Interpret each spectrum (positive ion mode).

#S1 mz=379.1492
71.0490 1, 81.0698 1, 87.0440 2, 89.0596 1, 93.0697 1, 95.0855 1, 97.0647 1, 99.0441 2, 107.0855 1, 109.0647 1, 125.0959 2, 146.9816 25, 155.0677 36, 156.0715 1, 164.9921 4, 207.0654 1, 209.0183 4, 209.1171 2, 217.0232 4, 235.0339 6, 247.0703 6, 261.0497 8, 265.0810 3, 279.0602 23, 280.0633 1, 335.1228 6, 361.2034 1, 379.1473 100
Low-mass fragments fit 125.0959 C8H13O+, 87.0440 C4H7O2+. RT = 3.9 min

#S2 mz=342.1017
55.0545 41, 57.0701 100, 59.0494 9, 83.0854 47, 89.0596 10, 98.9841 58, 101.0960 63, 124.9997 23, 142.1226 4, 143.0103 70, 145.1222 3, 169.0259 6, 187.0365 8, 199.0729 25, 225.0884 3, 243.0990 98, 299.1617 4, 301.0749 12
Low-mass fragments fit 101.0960 C6H13O+, 89.0596 C4H9O2+, 83.0854 C6H11+, 59.0494 C3H7O+, 57.0701 C4H9+, 55.0545 C4H7+. RT = 5.0 min

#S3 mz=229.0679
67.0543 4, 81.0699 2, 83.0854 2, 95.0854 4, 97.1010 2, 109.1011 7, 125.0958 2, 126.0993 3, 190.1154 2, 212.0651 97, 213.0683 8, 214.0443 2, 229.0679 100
Likely formula C14H12OS ([M+H]+, ion C14H13OS+). RT = 4.8 min.
Candidates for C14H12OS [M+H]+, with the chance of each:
- 2,8-dimethyldibenzothiophene 5-oxide, Cc1ccc2c(c1)-c1cc(C)ccc1S2=O (0.16)
- 2-methyl-9H-thioxanthene 10-oxide, Cc1ccc2c(c1)Cc1ccccc1S2=O (0.05)
- 2-methylsulfinyl-9H-fluorene, CS(=O)c1ccc2c(c1)Cc1ccccc1-2 (0.03)
- 3,7-dimethyldibenzothiophene 5-oxide, Cc1ccc2c(c1)S(=O)c1cc(C)ccc1-2 (0.03)
- something else (0.73)
Fragment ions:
- 212.0651 = C14H12S+•
- 229.0679 = C14H13OS+ precursor

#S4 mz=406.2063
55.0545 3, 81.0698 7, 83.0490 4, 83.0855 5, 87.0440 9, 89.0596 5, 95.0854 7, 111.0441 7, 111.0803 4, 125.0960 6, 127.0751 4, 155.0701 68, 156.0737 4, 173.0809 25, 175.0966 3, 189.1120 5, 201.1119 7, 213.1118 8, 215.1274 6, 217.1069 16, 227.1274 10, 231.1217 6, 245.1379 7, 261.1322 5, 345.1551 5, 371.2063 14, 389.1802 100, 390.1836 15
Tentatively 1,4,7,14,17-pentaoxacyclotricosane-8,13,18,23-tetrone, O=C1CCCCC(=O)OCCOC(=O)CCCCC(=O)OCCOCCO1 (C18H28O9, [M+NH4]+). Class: Carboxylic acids and derivatives. RT = 4.6 min.
Candidates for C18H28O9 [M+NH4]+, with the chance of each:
- 1,4,7,14,17-pentaoxacyclotricosane-8,13,18,23-tetrone, O=C1CCCCC(=O)OCCOC(=O)CCCCC(=O)OCCOCCO1 (0.60)
- something else (0.40)
Fragment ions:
- 81.0698 = C6H9+
- 83.0490 = C5H7O+
- 83.0855 = C6H11+
- 87.0440 = C4H7O2+
- 89.0596 = C4H9O2+
- 95.0854 = C7H11+
- 111.0441 = C6H7O2+
- 111.0803 = C7H11O+
- 125.0960 = C8H13O+
- 155.0701 = C8H11O3+
- 173.0809 = C8H13O4+
- 189.1120 = C9H17O4+
- 201.1119 = C10H17O4+
- 213.1118 = C11H17O4+
- 215.1274 = C11H19O4+
- 217.1069 = C10H17O5+
- 227.1274 = C12H19O4+
- 231.1217 = C11H19O5+
- 245.1379 = C12H21O5+
- 261.1322 = C12H21O6+
- 345.1551 = C16H25O8+ loss of C2H7NO
- 389.1802 = C18H29O9+ loss of NH3

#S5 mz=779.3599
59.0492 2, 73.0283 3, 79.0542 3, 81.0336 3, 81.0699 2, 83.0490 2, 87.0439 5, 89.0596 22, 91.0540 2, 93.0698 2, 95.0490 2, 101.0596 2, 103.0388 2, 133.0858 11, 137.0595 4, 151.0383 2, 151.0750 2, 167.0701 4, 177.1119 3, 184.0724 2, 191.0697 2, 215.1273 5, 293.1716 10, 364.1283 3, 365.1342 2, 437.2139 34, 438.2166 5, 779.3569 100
Low-mass fragments fit 133.0858 C6H13O3+, 103.0388 C4H7O3+, 101.0596 C5H9O2+, 91.0540 C7H7+, 89.0596 C4H9O2+, 87.0439 C4H7O2+, 83.0490 C5H7O+, 81.0699 C6H9+, 81.0336 C5H5O+, 79.0542 C6H7+, 73.0283 C3H5O2+, 59.0492 C3H7O+. RT = 4.4 min

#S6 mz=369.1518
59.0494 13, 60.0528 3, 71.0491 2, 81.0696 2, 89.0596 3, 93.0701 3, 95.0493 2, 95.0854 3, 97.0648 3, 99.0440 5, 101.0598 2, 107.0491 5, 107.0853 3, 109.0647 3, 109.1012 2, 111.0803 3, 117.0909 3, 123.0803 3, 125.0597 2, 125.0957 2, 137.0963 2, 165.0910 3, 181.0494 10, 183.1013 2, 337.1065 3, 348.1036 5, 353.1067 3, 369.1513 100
Likely formula C16H26O8 ([M+Na]+, ion C16H26NaO8+). This ion alone may not settle the call. RT = 4.2 min.
Fragment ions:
- 59.0494 = C3H7O+
- 71.0491 = C4H7O+
- 81.0696 = C6H9+
- 89.0596 = C4H9O2+
- 93.0701 = C7H9+
- 95.0493 = C6H7O+
- 95.0854 = C7H11+
- 97.0648 = C6H9O+
- 99.0440 = C5H7O2+
- 101.0598 = C5H9O2+
- 107.0491 = C7H7O+
- 107.0853 = C8H11+
- 109.0647 = C7H9O+
- 109.1012 = C8H13+
- 111.0803 = C7H11O+
- 117.0909 = C6H13O2+
- 123.0803 = C8H11O+
- 125.0597 = C7H9O2+
- 125.0957 = C8H13O+
- 137.0963 = C9H13O+
- 165.0910 = C10H13O2+
- 181.0494 = C9H9O4+
- 183.1013 = C10H15O3+
- 369.1513 = C16H26NaO8+ precursor

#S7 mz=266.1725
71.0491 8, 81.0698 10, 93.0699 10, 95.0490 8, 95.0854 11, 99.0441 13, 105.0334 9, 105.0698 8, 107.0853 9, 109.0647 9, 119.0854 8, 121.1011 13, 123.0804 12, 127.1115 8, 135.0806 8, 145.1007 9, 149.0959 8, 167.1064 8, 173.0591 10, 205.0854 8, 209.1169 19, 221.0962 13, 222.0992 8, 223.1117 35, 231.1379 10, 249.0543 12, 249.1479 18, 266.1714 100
Low-mass fragments fit 127.1115 C8H15O+, 99.0441 C5H7O2+, 95.0854 C7H11+, 81.0698 C6H9+, 71.0491 C4H7O+. RT = 4.6 min

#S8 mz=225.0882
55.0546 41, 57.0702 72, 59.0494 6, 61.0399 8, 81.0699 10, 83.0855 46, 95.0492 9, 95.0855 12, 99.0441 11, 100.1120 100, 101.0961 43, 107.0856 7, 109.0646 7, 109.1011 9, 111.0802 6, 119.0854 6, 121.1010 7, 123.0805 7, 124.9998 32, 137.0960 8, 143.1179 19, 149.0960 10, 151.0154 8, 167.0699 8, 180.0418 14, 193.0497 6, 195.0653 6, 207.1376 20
Low-mass fragments fit 149.0960 C10H13O+, 137.0960 C9H13O+, 123.0805 C8H11O+, 121.1010 C9H13+, 119.0854 C9H11+, 111.0802 C7H11O+, 109.0646 C7H9O+, 107.0856 C8H11+, 101.0961 C6H13O+, 99.0441 C5H7O2+, 95.0855 C7H11+, 95.0492 C6H7O+, 83.0855 C6H11+, 81.0699 C6H9+, 59.0494 C3H7O+, 57.0702 C4H9+, 55.0546 C4H7+. RT = 5.0 min

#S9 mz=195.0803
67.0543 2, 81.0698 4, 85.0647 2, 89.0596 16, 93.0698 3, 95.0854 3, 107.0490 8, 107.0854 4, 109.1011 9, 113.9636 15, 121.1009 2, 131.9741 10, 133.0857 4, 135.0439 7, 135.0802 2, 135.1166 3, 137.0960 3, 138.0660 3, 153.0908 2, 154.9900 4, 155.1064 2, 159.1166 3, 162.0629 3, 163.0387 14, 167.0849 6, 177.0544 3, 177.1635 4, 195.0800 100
Tentative composition C14H11O+. Possibly formed in the source. RT = 4.8 min

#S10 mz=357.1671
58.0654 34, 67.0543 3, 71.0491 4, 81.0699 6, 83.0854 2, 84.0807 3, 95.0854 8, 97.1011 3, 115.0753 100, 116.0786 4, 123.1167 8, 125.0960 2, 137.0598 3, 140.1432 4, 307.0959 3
Likely formula C19H26O5 ([M+Na]+, ion C19H26NaO5+). This ion alone may not settle the call. RT = 4.7 min.
Fragment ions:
- 71.0491 = C4H7O+
- 81.0699 = C6H9+
- 95.0854 = C7H11+
- 115.0753 = C6H11O2+
- 123.1167 = C9H15+

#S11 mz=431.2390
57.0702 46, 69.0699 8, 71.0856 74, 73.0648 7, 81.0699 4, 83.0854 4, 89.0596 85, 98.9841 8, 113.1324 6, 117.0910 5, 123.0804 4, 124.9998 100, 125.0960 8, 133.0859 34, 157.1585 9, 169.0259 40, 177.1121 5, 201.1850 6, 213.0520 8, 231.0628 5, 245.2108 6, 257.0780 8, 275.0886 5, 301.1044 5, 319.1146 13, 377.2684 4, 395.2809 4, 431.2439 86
Low-mass fragments fit 157.1585 C10H21O+, 133.0859 C6H13O3+, 125.0960 C8H13O+, 113.1324 C8H17+, 89.0596 C4H9O2+, 73.0648 C4H9O+, 71.0856 C5H11+, 69.0699 C5H9+, 57.0702 C4H9+. Formula candidates: C23H36NaO6+ (score 0.11, explains 100%). RT = 5.0 min

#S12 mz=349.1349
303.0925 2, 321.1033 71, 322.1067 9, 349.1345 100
Tentative composition C22H22O2P+. Class: Benzene and substituted derivatives. RT = 4.4 min.
Fragment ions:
- 321.1033 = C20H18O2P+ loss of C2H4
- 349.1345 = C22H22O2P+ precursor

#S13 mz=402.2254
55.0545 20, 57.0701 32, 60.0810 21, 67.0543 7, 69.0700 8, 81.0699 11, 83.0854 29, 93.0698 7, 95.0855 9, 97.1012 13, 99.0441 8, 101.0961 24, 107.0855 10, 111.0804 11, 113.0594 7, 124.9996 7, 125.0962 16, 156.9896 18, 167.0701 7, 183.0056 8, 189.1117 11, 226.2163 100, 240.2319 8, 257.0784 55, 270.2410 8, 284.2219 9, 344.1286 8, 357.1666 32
Losses from the precursor: C2H7N to 357.1666. Low-mass fragments fit 125.0962 C8H13O+, 113.0594 C6H9O2+, 111.0804 C7H11O+, 107.0855 C8H11+, 101.0961 C6H13O+, 99.0441 C5H7O2+, 97.1012 C7H13+, 95.0855 C7H11+, 93.0698 C7H9+, 83.0854 C6H11+, 81.0699 C6H9+, 69.0700 C5H9+, 67.0543 C5H7+, 60.0810 C3H10N+, 57.0701 C4H9+, 55.0545 C4H7+. RT = 5.0 min

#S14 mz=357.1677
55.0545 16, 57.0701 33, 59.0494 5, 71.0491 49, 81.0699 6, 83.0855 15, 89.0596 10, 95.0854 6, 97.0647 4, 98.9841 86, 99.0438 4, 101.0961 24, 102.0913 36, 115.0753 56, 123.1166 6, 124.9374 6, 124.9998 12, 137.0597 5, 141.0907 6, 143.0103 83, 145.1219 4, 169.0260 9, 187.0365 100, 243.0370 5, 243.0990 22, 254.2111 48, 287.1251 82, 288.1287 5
Low-mass fragments fit 141.0907 C8H13O2+, 137.0597 C8H9O2+, 123.1166 C9H15+, 115.0753 C6H11O2+, 102.0913 C5H12NO+, 101.0961 C6H13O+, 95.0854 C7H11+, 89.0596 C4H9O2+, 83.0855 C6H11+, 81.0699 C6H9+, 71.0491 C4H7O+, 59.0494 C3H7O+, 57.0701 C4H9+, 55.0545 C4H7+. RT = 3.8 min

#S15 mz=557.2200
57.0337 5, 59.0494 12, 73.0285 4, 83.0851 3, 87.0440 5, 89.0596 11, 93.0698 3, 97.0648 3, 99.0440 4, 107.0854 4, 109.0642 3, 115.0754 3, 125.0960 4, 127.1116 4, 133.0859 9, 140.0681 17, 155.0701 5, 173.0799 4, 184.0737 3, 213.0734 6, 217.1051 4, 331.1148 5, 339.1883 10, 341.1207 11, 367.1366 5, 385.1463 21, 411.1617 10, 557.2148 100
Losses from the precursor: C6H10O4 to 411.1617. Low-mass fragments fit 155.0701 C8H11O3+, 133.0859 C6H13O3+, 127.1116 C8H15O+, 125.0960 C8H13O+, 115.0754 C6H11O2+, 107.0854 C8H11+, 99.0440 C5H7O2+, 97.0648 C6H9O+, 93.0698 C7H9+, 89.0596 C4H9O2+, 87.0440 C4H7O2+, 83.0851 C6H11+, 73.0285 C3H5O2+, 59.0494 C3H7O+, 57.0337 C3H5O+. RT = 4.5 min

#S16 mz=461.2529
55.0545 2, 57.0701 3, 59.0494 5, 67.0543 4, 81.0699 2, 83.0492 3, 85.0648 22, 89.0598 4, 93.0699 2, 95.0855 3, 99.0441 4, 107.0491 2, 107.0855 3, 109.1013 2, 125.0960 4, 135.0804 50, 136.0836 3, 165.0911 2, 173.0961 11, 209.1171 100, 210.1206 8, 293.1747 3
Tentative composition C26H37O7+. RT = 5.0 min.
Fragment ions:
- 59.0494 = C3H7O+
- 67.0543 = C5H7+
- 85.0648 = C5H9O+
- 99.0441 = C5H7O2+
- 135.0804 = C9H11O+
- 173.0961 = C12H13O+
- 209.1171 = C12H17O3+

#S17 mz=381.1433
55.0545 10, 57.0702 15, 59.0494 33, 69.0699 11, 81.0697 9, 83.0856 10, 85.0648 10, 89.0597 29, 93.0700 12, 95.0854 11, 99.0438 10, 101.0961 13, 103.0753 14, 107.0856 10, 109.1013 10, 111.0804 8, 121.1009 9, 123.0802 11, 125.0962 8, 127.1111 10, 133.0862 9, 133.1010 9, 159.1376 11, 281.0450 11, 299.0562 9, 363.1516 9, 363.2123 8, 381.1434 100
Low-mass fragments fit 159.1376 C9H19O2+, 133.1010 C10H13+, 133.0862 C6H13O3+, 125.0962 C8H13O+, 123.0802 C8H11O+, 121.1009 C9H13+, 111.0804 C7H11O+, 109.1013 C8H13+, 107.0856 C8H11+, 103.0753 C5H11O2+, 101.0961 C6H13O+, 99.0438 C5H7O2+, 95.0854 C7H11+, 93.0700 C7H9+, 89.0597 C4H9O2+, 85.0648 C5H9O+, 83.0856 C6H11+, 81.0697 C6H9+, 69.0699 C5H9+, 59.0494 C3H7O+, 57.0702 C4H9+, 55.0545 C4H7+. Formula candidates: C21H21N2O5+ (score 0.16, explains 91%). RT = 5.0 min

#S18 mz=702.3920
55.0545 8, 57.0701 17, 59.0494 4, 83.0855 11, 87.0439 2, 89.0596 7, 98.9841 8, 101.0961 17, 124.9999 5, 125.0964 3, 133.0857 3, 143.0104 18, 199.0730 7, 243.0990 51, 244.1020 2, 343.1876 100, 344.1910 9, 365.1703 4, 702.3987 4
Tentative composition C28H66NO14P2+. This ion alone may not settle the call. RT = 5.0 min.
Fragment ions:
- 55.0545 = C4H7+
- 57.0701 = C4H9+
- 59.0494 = C3H7O+
- 83.0855 = C6H11+
- 89.0596 = C4H9O2+
- 98.9841 = H4O4P+
- 101.0961 = C6H13O+
- 124.9999 = C2H6O4P+
- 143.0104 = C2H8O5P+
- 199.0730 = C6H16O5P+
- 243.0990 = C8H20O6P+
- 343.1876 = C14H32O7P+
- 702.3987 = C28H66NO14P2+ precursor

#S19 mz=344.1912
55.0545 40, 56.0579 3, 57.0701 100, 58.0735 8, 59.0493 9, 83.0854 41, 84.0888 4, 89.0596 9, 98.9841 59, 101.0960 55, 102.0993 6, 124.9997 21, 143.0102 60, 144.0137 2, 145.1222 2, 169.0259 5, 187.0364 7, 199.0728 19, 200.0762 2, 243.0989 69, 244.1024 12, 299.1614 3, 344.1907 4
Likely formula C14H31O7P ([M+H]+, ion C14H32O7P+). The selected precursor is its M+1 isotope peak. RT = 4.9 min

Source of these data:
Source given for the study: built environment
MS platform: Q Exactive
Run details: surface location: floor_by_exit; method: C18 positive ESI Q Exactive Plus; extract: 50% ethanol; setting: research building; material: linoleum surface swab
Dataset: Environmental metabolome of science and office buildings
